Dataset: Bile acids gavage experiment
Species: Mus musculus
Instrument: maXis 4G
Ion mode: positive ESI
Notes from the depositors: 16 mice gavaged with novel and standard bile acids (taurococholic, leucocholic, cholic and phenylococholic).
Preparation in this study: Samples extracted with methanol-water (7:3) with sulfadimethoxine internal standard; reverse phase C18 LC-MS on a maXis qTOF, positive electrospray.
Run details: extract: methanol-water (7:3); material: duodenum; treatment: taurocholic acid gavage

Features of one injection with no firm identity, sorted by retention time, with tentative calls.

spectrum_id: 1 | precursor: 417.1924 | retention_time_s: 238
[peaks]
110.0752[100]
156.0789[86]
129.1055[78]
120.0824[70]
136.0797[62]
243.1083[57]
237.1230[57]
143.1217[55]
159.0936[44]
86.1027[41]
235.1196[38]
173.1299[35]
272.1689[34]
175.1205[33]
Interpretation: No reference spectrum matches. No formula scored well.

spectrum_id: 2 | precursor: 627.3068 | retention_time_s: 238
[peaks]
229.1557[100] "C11H21N2O3+"
216.0966[54]
171.1138[45] "C8H15N2O2+"
201.1251[42] "C9H17N2O3+"
237.1226[35] "C12H17N2O3+"
217.1352[35] "C13H17N2O+"
399.2202[34]
508.2499[34]
215.1401[34] "C10H19N2O3+"
129.1045[33]
265.1179[31] "C13H17N2O4+"
229.1180[30] "C10H17N2O4+"
262.1149[27] "C8H16N5O5+"
284.1969[26] "C14H26N3O3+"
Interpretation: Best ion formula, uncertain: C31H43N6O8+. This scan alone may not settle the call. Confidence 0.63.
Structure candidates for C31H42N6O8 [M+H]+, most likely first: CC(C)CC(NC(=O)C(Cc1ccccc1)NC(=O)CNC(=O)CNC(=O)C(Cc1ccc(O)cc1)NC(=O)C(C)N)C(=O)O 8%; CCC(C)C(N)C(=O)NCC(=O)NC(Cc1ccccc1)C(=O)NCC(=O)NC(CO)C(=O)NC(Cc1ccccc1)C(=O)O 7%; CC(C)CC(NC(=O)C(Cc1ccccc1)NC(=O)CNC(=O)CNC(=O)C(N)Cc1ccc(O)cc1)C(=O)NC(C)C(=O)O 4%; none of these 81%

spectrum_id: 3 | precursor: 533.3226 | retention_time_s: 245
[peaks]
462.2670[100] "C26H40NO4S+ (loss of H9NO3)"
126.0261[83]
337.2527[75]
480.2779[51] "C26H42NO5S+ (loss of 2 H2O + NH3)"
355.2616[40]
319.2417[40]
208.0651[34] "C7H14NO4S+"
161.1358[30] "C9H21S+"
463.2694[28]
338.2574[26]
159.1198[23] "C9H19S+"
213.1656[22] "C16H21+"
227.1449[17] "C16H19O+"
199.1487[15] "C15H19+"
Interpretation: [M+NH4]+ of C26H45NO7S; best candidate, uncertain: taurohyocholic acid, CC(CCC(=O)NCCS(=O)(=O)O)C1CCC2C3C(O)C(O)C4CC(O)CCC4(C)C3CCC12C. Class: Steroids and steroid derivatives. Confidence 0.67.
Structure candidates for C26H45NO7S [M+NH4]+, most likely first: taurohyocholic acid, CC(CCC(=O)NCCS(=O)(=O)O)C1CCC2C3C(O)C(O)C4CC(O)CCC4(C)C3CCC12C 67%; CC(CCC(=O)NCCS(=O)(=O)O)C1CCC2C3(O)CCC4CC(O)CCC4(C)C3CC(O)C12C 5%; none of these 28%

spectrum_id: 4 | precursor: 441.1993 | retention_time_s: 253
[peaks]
177.0565[100] "C13H7N+•"
145.0310[63]
178.0598[11]
117.0370[11]
146.0341[6]
149.0592[5] "C9H9O2+ (*C=Cc1ccc(O)c(OC)c1)"
265.1551[3]
118.0405[2]
248.1364[2]
Interpretation: [M+H]+ of C24H28N2O6, probably Diferuloyl putrescine, COc1cc(C=CC(=O)NCCCCNC(=O)C=Cc2ccc(O)c(OC)c2)ccc1O. Confidence 0.84.
Structure candidates for C24H28N2O6 [M+H]+, most likely first: Diferuloyl putrescine, COc1cc(C=CC(=O)NCCCCNC(=O)C=Cc2ccc(O)c(OC)c2)ccc1O 84%; none of these 16%

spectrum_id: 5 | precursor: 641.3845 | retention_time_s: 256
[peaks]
229.1544[100] "C11H21N2O3+"
314.1690[78]
296.1588[74]
201.0867[33] "C8H13N2O4+"
268.1671[33]
286.1740[32] "C8H24N5O6+"
86.1015[31]
230.1584[22]
315.1765[16]
413.2336[13] "C14H33N6O8+"
297.1618[13]
201.1207[11]
287.1805[11] "C22H23+"
120.0829[11]
Interpretation: Best ion formula, uncertain: C30H53N6O9+. Confidence 0.55.

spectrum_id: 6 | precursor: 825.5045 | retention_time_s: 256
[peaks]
486.2539[100]
825.5063[25] "C39H69N8O11+ (precursor)"
487.2581[21]
397.2057[21]
284.1242[19]
227.1763[13] "C12H23N2O2+"
480.2758[12] "C18H38N7O8+"
326.1679[11]
462.2621[11] "C24H36N3O6+"
562.2803[11]
599.3433[9]
488.2614[9]
623.3691[8]
736.4545[7] "C37H62N5O10+ (loss of C2H7N3O)"
Interpretation: Best ion formula, uncertain: C39H69N8O11+. Confidence 0.76.

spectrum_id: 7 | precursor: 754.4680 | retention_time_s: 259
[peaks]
415.2189[100] "C18H31N4O7+"
284.1251[22]
227.1776[16]
416.2190[16] "C22H30N3O5+"
528.2997[11]
243.1320[9]
155.0843[8]
397.2090[7]
199.1810[7] "C11H23N2O+"
261.1424[6]
126.0241[5]
228.1795[5]
318.1649[5]
417.2201[5]
Interpretation: Best ion formula, uncertain: C36H64N7O10+. Confidence 0.69.

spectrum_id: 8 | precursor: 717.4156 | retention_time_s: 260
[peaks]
342.2013[100]
263.1393[90] "C14H19N2O3+"
213.1594[72] "C11H21N2O2+"
185.1655[29] "C10H21N2O+"
343.2056[19]
264.1438[16]
197.1283[14] "C10H17N2O2+"
455.2907[11] "C27H39N2O4+"
214.1635[10]
314.2067[9] "C15H28N3O4+"
215.1385[9] "C10H19N2O3+"
427.2896[8]
229.1171[8]
102.0597[7]
Interpretation: Ion C36H57N6O9+, likely [M+H]+ of C36H56N6O9; structure open. Confidence 0.87.

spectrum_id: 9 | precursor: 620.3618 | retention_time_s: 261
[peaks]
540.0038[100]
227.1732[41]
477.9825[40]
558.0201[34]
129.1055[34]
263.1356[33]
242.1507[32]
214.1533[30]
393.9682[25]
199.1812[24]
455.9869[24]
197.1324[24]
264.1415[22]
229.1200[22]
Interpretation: Best ion formula, uncertain: C31H50N5O8+. This scan alone may not settle the call. Much of the strong signal is not assigned to this ion.

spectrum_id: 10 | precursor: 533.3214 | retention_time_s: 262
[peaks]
126.0258[100] "C5H6N2S+•"
462.2654[41]
353.2472[39]
337.2512[34]
335.2364[32]
148.0064[31] "C4H6NO3S+"
208.0645[23] "C7H14NO4S+"
355.2634[21] "C24H35O2+ (loss of C2H14N2O5S)"
480.2727[20]
478.2582[17]
496.2727[16]
161.1341[16]
159.1173[16] "C12H15+"
460.2473[15] "C23H40O7S+•"
Interpretation: Tentatively taurohyocholic acid, CC(CCC(=O)NCCS(=O)(=O)O)C1CCC2C3C(O)C(O)C4CC(O)CCC4(C)C3CCC12C or a related isomer (C26H45NO7S, [M+NH4]+). Confidence 0.60.
Structure candidates for C26H45NO7S [M+NH4]+, most likely first: taurohyocholic acid, CC(CCC(=O)NCCS(=O)(=O)O)C1CCC2C3C(O)C(O)C4CC(O)CCC4(C)C3CCC12C 40%; CC(CCC(=O)NCCS(=O)(=O)O)C1CCC2C3(O)CCC4CC(O)CCC4(C)C3CC(O)C12C 10%; CC(CCC(=O)NCCS(=O)(=O)O)C1CCC2(O)C3C(O)CC4CC(O)CCC4(C)C3CCC12C 5%; CC(CCC(=O)NCCS(=O)(=O)O)C1CCC2C3C(O)CC4CC(O)CCC4(C)C3(O)CCC12C 4%; none of these 41%

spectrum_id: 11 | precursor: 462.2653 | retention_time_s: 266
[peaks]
126.0250[100]
208.0657[66]
337.2521[56] "C24H33O+ (loss of C2H7NO3S)"
209.1345[50]
227.1446[47] "C16H19O+"
213.1632[42] "C16H21+"
227.1822[42] "C14H27S+"
462.2678[39] "C26H40NO4S+ (precursor)"
159.1167[37] "C12H15+"
199.1479[37] "C15H19+"
185.1314[35] "C14H17+"
215.1800[28] "C16H23+"
241.1972[24] "C15H29S+"
319.2389[24]
Interpretation: Best ion formula, uncertain: C26H40NO4S+. Confidence 0.64.

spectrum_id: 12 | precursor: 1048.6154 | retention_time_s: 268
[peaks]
498.2877[100]
516.2950[87]
462.2661[84]
480.2739[69]
499.2922[31]
1031.5912[28] "C52H91N2O14S2+ (loss of NH3)"
517.3018[24]
463.2685[22]
538.2809[21]
1032.5984[19] "C52H92N2O14S2+•"
481.2776[18]
533.3265[15]
482.2751[12]
1033.5962[11] "C51H91N3O14S2+•"
Interpretation: Best ion formula, uncertain: C52H94N3O14S2+. Another ion of the same compound would help confirm this. Confidence 0.87.

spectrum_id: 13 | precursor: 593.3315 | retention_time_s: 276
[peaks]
344.1715[100]
343.1645[60] "C19H23N2O4+"
593.3303[31] "C33H45N4O6+ (precursor)"
469.2557[23] "C28H37O6+ (loss of C5H8N4)"
345.1734[20]
468.2500[16] "C26H34N3O5+ (loss of C7H11NO)"
470.2591[8]
591.3227[4]
346.1739[3]
217.1310[3]
285.1562[3]
471.2561[3]
271.1413[3]
462.2670[2]
Interpretation: Ion C33H45N4O6+, likely [M+H]+ of C33H44N4O6; structure open. Confidence 0.71.
Structure candidates for C33H44N4O6 [M+H]+, most likely first: CCC1=C(C)C(Cc2[nH]c(C=C3N=C(CC4NC(=O)C(C)C4CC)C(C)=C3CCC(=O)O)c(CCC(=O)O)c2C)NC1=O (in silico) 16%; none of these 84%

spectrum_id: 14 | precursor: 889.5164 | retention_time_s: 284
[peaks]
302.1486[100]
326.2444[36] "C17H32N3O3+"
425.3091[36]
465.2105[34]
588.3730[32]
489.3070[24]
227.1749[19] "C12H23N2O2+"
462.2616[16]
303.1511[15]
889.5156[14] "C47H69N8O9+ (precursor)"
560.3842[13]
397.3150[11]
475.2900[10]
390.2386[10]
Interpretation: Tentatively CC(C)CC(N)C(=O)NC(CC(C)C)C(=O)NC(C(=O)NC(C(=O)NC(Cc1ccc(O)cc1)C(=O)N1CCCC1C(=O)NC(Cc1c[nH]c2ccccc12)C(=O)O)C(C)C)C(C)C or a related isomer (C47H68N8O9, [M+H]+). Confidence 0.65.
Structure candidates for C47H68N8O9 [M+H]+, most likely first: CC(C)CC(N)C(=O)NC(CC(C)C)C(=O)NC(C(=O)NC(C(=O)NC(Cc1ccc(O)cc1)C(=O)N1CCCC1C(=O)NC(Cc1c[nH]c2ccccc12)C(=O)O)C(C)C)C(C)C 65%; none of these 35%

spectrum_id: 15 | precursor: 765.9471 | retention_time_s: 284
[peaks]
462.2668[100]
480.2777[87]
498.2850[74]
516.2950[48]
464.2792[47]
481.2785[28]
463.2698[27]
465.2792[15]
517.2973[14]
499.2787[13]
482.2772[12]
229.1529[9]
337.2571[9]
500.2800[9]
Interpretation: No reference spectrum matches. No formula scored well.

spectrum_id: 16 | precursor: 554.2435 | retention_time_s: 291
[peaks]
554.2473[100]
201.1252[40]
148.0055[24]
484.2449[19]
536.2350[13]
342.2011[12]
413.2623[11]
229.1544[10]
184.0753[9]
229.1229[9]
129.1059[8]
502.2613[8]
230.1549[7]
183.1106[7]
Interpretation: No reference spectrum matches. Ranked ion formulas (unconfirmed): C27H35F3N3O6+ (84% of fragment height). Precursor loses H2O to 536.2350.

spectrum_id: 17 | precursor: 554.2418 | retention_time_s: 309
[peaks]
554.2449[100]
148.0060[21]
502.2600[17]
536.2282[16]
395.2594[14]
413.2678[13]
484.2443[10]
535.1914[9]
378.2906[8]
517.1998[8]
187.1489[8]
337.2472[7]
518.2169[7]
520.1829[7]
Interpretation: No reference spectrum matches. No formula scored well.

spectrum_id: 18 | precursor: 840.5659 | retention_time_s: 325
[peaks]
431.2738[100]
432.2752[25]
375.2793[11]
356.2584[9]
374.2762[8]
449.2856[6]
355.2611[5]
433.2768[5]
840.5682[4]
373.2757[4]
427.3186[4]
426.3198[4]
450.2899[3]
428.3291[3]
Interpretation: Composition C48H80NaO10+; not identified further. What was isolated is the M+1 isotope of that ion. Confidence 0.96.

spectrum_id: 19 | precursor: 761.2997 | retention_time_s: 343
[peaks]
299.1378[100] "C17H19N2O3+"
475.1676[36]
300.1385[18]
476.1711[10]
184.0751[5] "C12H10NO+"
301.1432[4]
Interpretation: Tentatively Bilirubin glucuronide, C=CC1=C(C)C(=Cc2[nH]c(Cc3[nH]c(C=C4NC(=O)C(C)=C4C=C)c(C)c3CCC(=O)O)c(CCC(=O)OC3OC(C(=O)O)C(O)C(O)C3O)c2C)NC1=O or a related isomer (C39H44N4O12, [M+H]+). Confidence 0.53.
Structure candidates for C39H44N4O12 [M+H]+, most likely first: Bilirubin glucuronide, C=CC1=C(C)C(=Cc2[nH]c(Cc3[nH]c(C=C4NC(=O)C(C)=C4C=C)c(C)c3CCC(=O)O)c(CCC(=O)OC3OC(C(=O)O)C(O)C(O)C3O)c2C)NC1=O 23%; mono(glucosyluronic acid)bilirubin, C=CC1=C(C)C(=Cc2[nH]c(Cc3[nH]c(C=C4NC(=O)C(C)=C4C=C)c(C)c3CCC(=O)OC3OC(C(=O)O)C(O)C(O)C3O)c(CCC(=O)O)c2C)NC1=O 21%; C=CC1=C(C)C(=Cc2[nH]c(Cc3[nH]c(C=C4NC(=O)C(C)=C4C=C)c(C)c3CCC(=O)O)c(CCC(=O)OC3C(O)C(O)OC(C(=O)O)C3O)c2C)NC1=O 3%; C=CC1=C(C)C(=Cc2[nH]c(Cc3[nH]c(C=C4NC(=O)C(C)=C4C=C)c(C)c3CCC(=O)O)c(CCC(=O)OC3C(O)OC(C(=O)O)C(O)C3O)c2C)NC1=O 3%; none of these 50%

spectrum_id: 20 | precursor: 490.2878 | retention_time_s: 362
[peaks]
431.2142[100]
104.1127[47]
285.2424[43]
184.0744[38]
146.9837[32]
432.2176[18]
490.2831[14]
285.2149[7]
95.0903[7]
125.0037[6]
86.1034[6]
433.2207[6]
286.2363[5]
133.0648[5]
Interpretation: Tentatively the lipid LPC 14:0 (C22H46NO7P, [M+Na]+).

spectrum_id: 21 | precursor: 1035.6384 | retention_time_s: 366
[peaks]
518.3203[100]
519.3219[36]
540.3016[28]
104.1094[16]
516.3014[15]
1035.6359[14] "C52H97N2O14P2+ (precursor)"
184.0742[12] "C5H15NO4P+"
520.3292[9]
541.3087[7]
494.3214[6]
564.3057[5]
542.3280[5]
517.3035[5]
335.2607[4]
Interpretation: Best ion formula, uncertain: C52H97N2O14P2+. Confidence 0.76.

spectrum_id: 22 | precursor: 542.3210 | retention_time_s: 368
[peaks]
184.0748[100]
104.1115[23]
481.2310[11]
185.0777[6]
125.0041[6]
542.3234[5] "C28H49NO7P+ (precursor)"
146.9845[4] "C4H4O4P+"
482.2380[4]
86.1022[3]
258.1087[3]
105.1140[2]
Interpretation: Tentatively the lipid LPC 20:5 (C28H48NO7P, [M+H]+). This scan alone may not settle the call. Confidence 0.68.

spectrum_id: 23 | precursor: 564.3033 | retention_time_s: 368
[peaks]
505.2320[100] "C25H39NaO7P+ (loss of C3H9N)"
146.9855[54] "C4H4O4P+"
104.1120[50]
506.2312[22] "C24H38NNaO7P+ (loss of C4H10)"
184.0775[18]
564.3016[10] "C28H48NNaO7P+ (precursor)"
507.2353[9]
359.2617[9]
119.0868[6] "C9H11+"
381.2357[6]
197.1303[6]
505.1714[5]
413.3437[5]
101.0637[5]
Interpretation: Probably LPC 20:5, C28H48NO7P, as [M+Na]+. Confidence 0.70.

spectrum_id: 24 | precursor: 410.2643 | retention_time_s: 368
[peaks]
238.2522[100] "C16H32N+ (loss of C3H9O6P)"
256.2667[36]
155.0151[12]
98.9891[10]
239.2548[8]
84.0861[7]
121.1042[6]
216.9730[6]
143.0954[5]
110.0990[5]
148.1256[5]
126.0479[4]
199.1485[4] "C15H19+"
112.0499[4]
Interpretation: Best ion formula, uncertain: C19H41NO6P+. This scan alone may not settle the call. Confidence 0.77.

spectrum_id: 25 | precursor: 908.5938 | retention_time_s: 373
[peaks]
516.3013[100] "C30H45O5P+•"
517.3065[23]
494.3163[13]
457.2316[12]
518.3222[7]
104.1113[6]
495.3289[6]
452.3082[3]
525.2464[3]
136.0768[3]
203.1038[3]
519.3237[3]
184.0718[3]
763.6204[2]
Interpretation: Best ion formula, uncertain: C50H87NO11P+. This scan alone may not settle the call. Confidence 0.64.

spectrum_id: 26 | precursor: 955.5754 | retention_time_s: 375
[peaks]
337.2720[100]
478.2913[46] "C23H45NO7P+"
338.2755[23]
479.2976[10]
542.3122[4]
516.3090[3]
480.2893[3]
339.2783[3]
Interpretation: Best ion formula, uncertain: C46H89N2O14P2+. Confidence 0.82.

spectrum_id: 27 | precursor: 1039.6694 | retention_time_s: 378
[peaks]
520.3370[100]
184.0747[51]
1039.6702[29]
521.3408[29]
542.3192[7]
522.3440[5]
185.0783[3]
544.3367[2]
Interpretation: Best ion formula, uncertain: C52H101N2O14P2+. Much of the strong signal is not assigned to this ion.

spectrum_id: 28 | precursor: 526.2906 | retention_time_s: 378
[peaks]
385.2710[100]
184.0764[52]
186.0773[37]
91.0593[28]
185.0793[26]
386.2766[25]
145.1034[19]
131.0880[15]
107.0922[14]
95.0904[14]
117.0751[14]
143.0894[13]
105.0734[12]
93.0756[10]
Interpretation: Composition C27H45NO7P+; not identified further.

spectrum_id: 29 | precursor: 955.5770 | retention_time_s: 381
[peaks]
478.2898[100]
337.2727[40] "C21H37O3+"
479.2936[28]
460.2799[18]
338.2747[9]
480.2944[5]
461.2860[5]
520.3433[4]
417.2419[3]
216.0626[2]
542.3162[2]
482.3282[2]
306.2800[2]
Interpretation: Best ion formula, uncertain: C46H89N2O14P2+. Confidence 0.82.
